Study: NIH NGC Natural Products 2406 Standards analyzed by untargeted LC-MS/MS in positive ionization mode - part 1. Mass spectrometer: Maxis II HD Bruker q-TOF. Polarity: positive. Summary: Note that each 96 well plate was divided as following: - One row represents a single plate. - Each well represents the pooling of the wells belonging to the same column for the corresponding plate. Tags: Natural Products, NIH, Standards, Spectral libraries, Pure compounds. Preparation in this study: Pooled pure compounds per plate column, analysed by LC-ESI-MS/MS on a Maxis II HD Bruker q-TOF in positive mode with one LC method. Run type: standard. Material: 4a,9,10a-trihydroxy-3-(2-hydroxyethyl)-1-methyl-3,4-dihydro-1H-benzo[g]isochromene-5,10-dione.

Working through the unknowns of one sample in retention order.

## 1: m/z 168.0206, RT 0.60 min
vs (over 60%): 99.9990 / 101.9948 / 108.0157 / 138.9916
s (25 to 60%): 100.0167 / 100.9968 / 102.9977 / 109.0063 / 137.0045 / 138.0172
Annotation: Probably not a sample metabolite as such: magnesium adduct ion, MgC5H8N2OS+. Estimated probability 0.67.

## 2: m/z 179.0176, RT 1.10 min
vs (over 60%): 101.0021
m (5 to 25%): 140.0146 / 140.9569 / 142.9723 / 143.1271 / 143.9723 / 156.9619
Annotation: Ion formula probably C4H12NaO2S2+. A better scan would help confirm this. Estimated probability 0.64.
Peaks:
  101.0021 = C2H6NaOS+ loss of C2H6OS

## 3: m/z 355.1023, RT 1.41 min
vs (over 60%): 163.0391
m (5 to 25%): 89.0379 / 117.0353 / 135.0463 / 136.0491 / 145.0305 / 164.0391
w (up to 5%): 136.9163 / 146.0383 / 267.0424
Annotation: Likely Chlorogenic Acid, O=C(C=Cc1ccc(O)c(O)c1)OC1CC(O)(C(=O)O)CC(O)C1O (C16H18O9, [M+H]+). Estimated probability 0.84.
Peaks:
  89.0379 = C7H5+
  117.0353 = C8H5O+
  163.0391 = C9H7O3+ caffeoyl acylium
Possible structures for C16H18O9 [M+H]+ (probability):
  Chlorogenic Acid, O=C(C=Cc1ccc(O)c(O)c1)OC1CC(O)(C(=O)O)CC(O)C1O (0.84)
  Cryptochlorogenic acid, O=C(C=Cc1ccc(O)c(O)c1)OC1C(O)CC(O)(C(=O)O)CC1O (0.04)
  other (0.12)

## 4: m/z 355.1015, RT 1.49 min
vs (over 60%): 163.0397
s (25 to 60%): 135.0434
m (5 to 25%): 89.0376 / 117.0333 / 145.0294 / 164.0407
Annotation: Likely Chlorogenic Acid, O=C(C=Cc1ccc(O)c(O)c1)OC1CC(O)(C(=O)O)CC(O)C1O (C16H18O9, [M+H]+). Class: Cinnamic acids and derivatives. Estimated probability 0.85.
Peaks:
  89.0376 = C7H5+
  117.0333 = C8H5O+
  135.0434 = C8H7O2+ (piece *C=Cc1ccc(O)c(O)c1)
  145.0294 = C9H5O2+
  163.0397 = C9H7O3+ caffeoyl acylium
Possible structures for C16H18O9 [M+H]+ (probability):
  Chlorogenic Acid, O=C(C=Cc1ccc(O)c(O)c1)OC1CC(O)(C(=O)O)CC(O)C1O (0.85)
  Cryptochlorogenic acid, O=C(C=Cc1ccc(O)c(O)c1)OC1C(O)CC(O)(C(=O)O)CC1O (0.04)
  other (0.11)

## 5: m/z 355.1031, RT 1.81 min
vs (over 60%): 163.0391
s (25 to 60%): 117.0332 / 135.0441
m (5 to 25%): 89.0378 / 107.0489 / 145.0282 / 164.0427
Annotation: Likely Chlorogenic Acid, O=C(C=Cc1ccc(O)c(O)c1)OC1CC(O)(C(=O)O)CC(O)C1O (C16H18O9, [M+H]+). Class: Cinnamic acids and derivatives. Estimated probability 0.86.
Peaks:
  89.0378 = C7H5+
  107.0489 = C7H7O+
  117.0332 = C8H5O+
  135.0441 = C8H7O2+ (piece *C=Cc1ccc(O)c(O)c1)
  145.0282 = C9H5O2+
  163.0391 = C9H7O3+ caffeoyl acylium
Possible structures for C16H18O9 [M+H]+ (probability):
  Chlorogenic Acid, O=C(C=Cc1ccc(O)c(O)c1)OC1CC(O)(C(=O)O)CC(O)C1O (0.86)
  Cryptochlorogenic acid, O=C(C=Cc1ccc(O)c(O)c1)OC1C(O)CC(O)(C(=O)O)CC1O (0.04)
  other (0.10)

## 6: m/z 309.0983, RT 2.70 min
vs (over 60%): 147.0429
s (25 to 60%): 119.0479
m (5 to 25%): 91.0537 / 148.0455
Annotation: Tentatively O=C(C=Cc1ccc(O)cc1)OC1C(O)OC(CO)C(O)C1O or a related isomer (C15H18O8, [M+H-H2O]+). Class: Cinnamic acids and derivatives. Estimated probability 0.51.
Peaks:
  91.0537 = C7H7+
  119.0479 = C8H7O+
  147.0429 = C9H7O2+

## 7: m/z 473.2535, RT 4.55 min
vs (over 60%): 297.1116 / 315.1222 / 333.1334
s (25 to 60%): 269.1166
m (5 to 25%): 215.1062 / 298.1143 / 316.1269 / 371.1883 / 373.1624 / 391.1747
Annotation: Ion C27H37O7+, likely [M+H]+ of C27H36O7; structure open. Estimated probability 0.78.
Peaks:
  215.1062 = C14H15O2+
  269.1166 = C17H17O3+
  297.1116 = C18H17O4+
  315.1222 = C18H19O5+
  333.1334 = C18H21O6+
  371.1883 = C22H27O5+
  373.1624 = C21H25O6+
  391.1747 = C21H27O7+ loss of C6H10
Possible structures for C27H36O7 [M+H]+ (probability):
  CCC(C)C(=O)c1c(O)c2c(c3c(C(O)CC)cc(=O)oc13)OC(C(C)(O)CCC=C(C)C)C2 (0.25)
  CCC(O)c1cc(=O)oc2c(C(=O)CC(C)C)c(O)c(CC=C(C)CC(O)C=C(C)C)c(O)c12 (in silico) (0.03)
  other (0.72)

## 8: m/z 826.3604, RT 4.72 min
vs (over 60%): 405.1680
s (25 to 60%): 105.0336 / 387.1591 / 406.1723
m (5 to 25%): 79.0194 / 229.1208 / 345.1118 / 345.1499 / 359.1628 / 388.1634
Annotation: Ion C50H52NO10+, likely [2M+NH4]+ of C25H24O5; structure open. This ion alone may not settle the call. Estimated probability 0.83.
Peaks:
  79.0194 = C5H3O+
  105.0336 = C7H5O+
  229.1208 = C15H17O2+
  345.1118 = C22H17O4+
  345.1499 = C23H21O3+
  359.1628 = C24H23O3+
  387.1591 = C25H23O4+
